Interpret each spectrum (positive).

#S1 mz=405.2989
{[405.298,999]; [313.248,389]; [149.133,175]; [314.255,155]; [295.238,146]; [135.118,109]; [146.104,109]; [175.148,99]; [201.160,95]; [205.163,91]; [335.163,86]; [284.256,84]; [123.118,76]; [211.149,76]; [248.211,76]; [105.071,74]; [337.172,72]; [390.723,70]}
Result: Ion formula probably C25H41O4+. This scan alone may not settle the call. RT = 388 s

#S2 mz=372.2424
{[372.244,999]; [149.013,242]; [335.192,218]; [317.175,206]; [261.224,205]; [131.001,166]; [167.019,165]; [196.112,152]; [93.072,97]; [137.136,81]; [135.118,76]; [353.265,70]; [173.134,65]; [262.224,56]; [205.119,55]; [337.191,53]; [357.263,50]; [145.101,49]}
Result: Fragments with one fitting formula: 145.101 C11H13+. No confident formula. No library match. RT = 333 s

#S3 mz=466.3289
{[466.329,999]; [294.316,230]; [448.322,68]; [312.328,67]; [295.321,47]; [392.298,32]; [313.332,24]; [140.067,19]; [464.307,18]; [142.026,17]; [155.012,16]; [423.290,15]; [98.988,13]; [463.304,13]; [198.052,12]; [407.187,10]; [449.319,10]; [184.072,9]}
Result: Tentatively the lipid LPE O-18:1 (C23H48NO6P, [M+H]+). This scan alone may not settle the call. RT = 340 s

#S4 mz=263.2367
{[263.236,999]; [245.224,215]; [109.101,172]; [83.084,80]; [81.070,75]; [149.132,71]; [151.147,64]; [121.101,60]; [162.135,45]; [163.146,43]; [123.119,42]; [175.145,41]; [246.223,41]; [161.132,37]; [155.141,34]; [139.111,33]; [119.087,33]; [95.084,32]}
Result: Composition C18H31O+; not identified further. This scan alone may not settle the call. RT = 367 s

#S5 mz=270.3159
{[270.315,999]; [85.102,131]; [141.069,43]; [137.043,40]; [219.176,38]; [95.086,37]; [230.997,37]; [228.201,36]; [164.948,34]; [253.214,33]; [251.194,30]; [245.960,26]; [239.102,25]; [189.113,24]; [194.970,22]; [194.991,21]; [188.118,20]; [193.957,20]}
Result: Composition C18H40N+; not identified further. RT = 336 s

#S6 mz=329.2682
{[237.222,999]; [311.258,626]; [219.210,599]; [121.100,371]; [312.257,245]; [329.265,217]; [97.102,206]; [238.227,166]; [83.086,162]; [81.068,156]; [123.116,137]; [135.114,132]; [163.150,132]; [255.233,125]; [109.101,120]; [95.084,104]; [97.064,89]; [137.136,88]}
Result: Neutral losses: H2O to 311.258. Likely the lipid MG 16:1 (C19H36O4, [M+H]+). RT = 351 s

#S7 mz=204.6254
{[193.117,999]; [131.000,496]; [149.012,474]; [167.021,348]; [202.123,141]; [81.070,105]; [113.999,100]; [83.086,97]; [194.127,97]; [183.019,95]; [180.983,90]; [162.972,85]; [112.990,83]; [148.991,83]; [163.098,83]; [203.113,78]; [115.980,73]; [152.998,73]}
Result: No confident formula. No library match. RT = 350 s

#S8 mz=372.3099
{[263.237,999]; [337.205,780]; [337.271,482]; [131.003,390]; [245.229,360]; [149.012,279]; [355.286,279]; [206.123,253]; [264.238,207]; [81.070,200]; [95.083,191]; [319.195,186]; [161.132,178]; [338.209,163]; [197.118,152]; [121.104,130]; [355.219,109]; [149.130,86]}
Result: Ion formula probably C21H42NO4+. This scan alone may not settle the call. Some main peaks are unassigned, so the spectrum may be mixed. RT = 390 s

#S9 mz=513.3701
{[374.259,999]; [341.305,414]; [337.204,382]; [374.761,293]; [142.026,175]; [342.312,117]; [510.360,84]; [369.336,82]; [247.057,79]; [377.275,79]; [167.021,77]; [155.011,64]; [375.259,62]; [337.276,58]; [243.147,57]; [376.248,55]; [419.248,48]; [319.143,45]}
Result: Ion formula probably C29H54O5P+. RT = 384 s

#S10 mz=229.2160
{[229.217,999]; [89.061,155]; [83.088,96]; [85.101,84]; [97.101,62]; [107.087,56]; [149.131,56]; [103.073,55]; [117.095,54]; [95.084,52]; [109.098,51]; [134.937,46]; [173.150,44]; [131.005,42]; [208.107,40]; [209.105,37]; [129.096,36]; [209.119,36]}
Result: Composition C14H29O2+; not identified further. RT = 384 s

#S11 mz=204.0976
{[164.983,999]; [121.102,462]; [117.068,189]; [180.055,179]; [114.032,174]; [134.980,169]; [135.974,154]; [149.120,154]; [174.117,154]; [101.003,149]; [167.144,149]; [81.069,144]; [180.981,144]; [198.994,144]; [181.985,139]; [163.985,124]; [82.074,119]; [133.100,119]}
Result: No confident formula. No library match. RT = 333 s

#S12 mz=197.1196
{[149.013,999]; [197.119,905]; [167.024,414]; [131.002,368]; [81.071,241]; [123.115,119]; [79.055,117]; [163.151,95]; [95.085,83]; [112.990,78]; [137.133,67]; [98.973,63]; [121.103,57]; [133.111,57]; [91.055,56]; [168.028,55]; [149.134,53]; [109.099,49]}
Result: Fragments with one fitting formula: 137.133 C10H17+, 91.055 C7H7+. No confident formula. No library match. RT = 377 s

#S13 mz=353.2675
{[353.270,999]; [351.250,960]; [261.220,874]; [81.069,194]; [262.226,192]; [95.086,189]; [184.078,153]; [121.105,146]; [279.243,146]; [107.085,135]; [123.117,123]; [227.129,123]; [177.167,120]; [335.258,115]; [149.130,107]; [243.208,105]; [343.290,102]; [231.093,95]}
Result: Neutral losses: H2O to 335.258. Composition C21H37O4+; not identified further. This scan alone may not settle the call. RT = 342 s

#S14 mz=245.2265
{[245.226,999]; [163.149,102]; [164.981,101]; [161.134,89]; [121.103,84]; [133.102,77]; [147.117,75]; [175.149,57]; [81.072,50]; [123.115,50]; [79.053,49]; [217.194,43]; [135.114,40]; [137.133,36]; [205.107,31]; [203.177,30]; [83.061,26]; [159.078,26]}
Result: Composition C18H29+; not identified further. May be an in-source fragment. RT = 375 s

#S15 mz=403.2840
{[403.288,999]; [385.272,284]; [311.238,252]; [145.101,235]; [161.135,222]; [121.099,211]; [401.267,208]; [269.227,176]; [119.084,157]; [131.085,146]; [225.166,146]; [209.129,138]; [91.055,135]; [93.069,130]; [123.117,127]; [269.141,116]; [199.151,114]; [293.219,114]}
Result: Fragments with one fitting formula: 131.085 C10H11+, 123.117 C9H15+, 91.055 C7H7+. Possible markers: 91.055 (benzyl or tropylium). No confident formula. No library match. RT = 359 s

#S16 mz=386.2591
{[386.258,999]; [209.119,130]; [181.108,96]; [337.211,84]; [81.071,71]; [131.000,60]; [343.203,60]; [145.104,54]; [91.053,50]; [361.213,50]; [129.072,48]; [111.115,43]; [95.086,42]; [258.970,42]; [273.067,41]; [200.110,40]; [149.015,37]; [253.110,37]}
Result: Fragments with one fitting formula: 81.071 C6H9+. No confident formula. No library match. RT = 372 s

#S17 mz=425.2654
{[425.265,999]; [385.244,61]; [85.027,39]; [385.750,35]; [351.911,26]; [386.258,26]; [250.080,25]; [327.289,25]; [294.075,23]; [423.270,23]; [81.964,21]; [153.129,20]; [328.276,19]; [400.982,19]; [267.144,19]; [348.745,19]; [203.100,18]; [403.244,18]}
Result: Ion formula probably C25H38NaO4+. Another ion of the same compound would help confirm this. RT = 361 s

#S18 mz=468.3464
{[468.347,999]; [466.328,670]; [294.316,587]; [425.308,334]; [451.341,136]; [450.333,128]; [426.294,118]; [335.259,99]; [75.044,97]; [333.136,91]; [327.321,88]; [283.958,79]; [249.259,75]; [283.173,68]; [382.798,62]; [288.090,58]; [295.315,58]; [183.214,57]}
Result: Ion formula probably C23H51NO6P+. This scan alone may not settle the call. RT = 336 s

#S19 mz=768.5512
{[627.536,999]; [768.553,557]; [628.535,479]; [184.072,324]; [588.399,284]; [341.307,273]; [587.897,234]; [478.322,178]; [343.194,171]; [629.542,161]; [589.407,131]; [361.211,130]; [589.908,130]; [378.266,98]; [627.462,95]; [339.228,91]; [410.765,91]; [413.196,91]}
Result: Ion formula probably C43H79NO8P+. Likely class: Glycerophospholipids. RT = 390 s

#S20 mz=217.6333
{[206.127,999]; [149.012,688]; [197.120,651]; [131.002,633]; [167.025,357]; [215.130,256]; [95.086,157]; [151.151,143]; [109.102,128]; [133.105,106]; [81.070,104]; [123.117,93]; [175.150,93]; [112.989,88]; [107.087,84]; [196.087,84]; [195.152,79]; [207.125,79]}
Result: No confident formula. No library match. RT = 371 s

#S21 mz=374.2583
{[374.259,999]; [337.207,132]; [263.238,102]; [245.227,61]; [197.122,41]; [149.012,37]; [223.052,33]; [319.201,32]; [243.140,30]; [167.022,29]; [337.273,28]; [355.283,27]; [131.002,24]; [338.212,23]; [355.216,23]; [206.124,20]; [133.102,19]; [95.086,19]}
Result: Fragments with one fitting formula: 133.102 C10H13+, 95.086 C7H11+. No confident formula. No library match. RT = 370 s

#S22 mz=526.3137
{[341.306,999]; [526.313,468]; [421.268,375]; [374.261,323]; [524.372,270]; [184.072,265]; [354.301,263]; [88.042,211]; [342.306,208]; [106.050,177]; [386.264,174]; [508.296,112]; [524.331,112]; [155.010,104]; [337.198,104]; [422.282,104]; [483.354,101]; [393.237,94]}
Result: Likely the lipid LPS 18:0 (C24H48NO9P, [M+H]+). RT = 380 s

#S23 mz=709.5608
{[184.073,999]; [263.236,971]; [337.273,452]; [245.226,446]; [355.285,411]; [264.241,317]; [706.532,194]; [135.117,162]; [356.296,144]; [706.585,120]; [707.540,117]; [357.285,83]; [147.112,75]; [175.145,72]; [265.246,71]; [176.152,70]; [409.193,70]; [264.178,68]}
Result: Fragments with one fitting formula: 135.117 C10H15+. No confident formula. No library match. RT = 378 s

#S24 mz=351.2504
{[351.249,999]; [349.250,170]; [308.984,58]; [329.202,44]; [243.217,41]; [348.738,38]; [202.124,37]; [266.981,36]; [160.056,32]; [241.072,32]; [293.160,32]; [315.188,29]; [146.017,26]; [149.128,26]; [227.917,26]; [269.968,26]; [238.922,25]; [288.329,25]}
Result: Composition C19H36NaO4+; not identified further. Another ion of the same compound would help confirm this. RT = 349 s

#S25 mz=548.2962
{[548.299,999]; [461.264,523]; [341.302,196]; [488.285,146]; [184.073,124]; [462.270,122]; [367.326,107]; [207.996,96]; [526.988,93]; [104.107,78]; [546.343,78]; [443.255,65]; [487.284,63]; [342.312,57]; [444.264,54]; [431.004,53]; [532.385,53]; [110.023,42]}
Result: Tentatively the lipid LPS 18:0 (C24H48NO9P, [M+Na]+). RT = 348 s

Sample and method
Species: Mus musculus
Acquired on: maXis
Study: CalTech murine model autism study
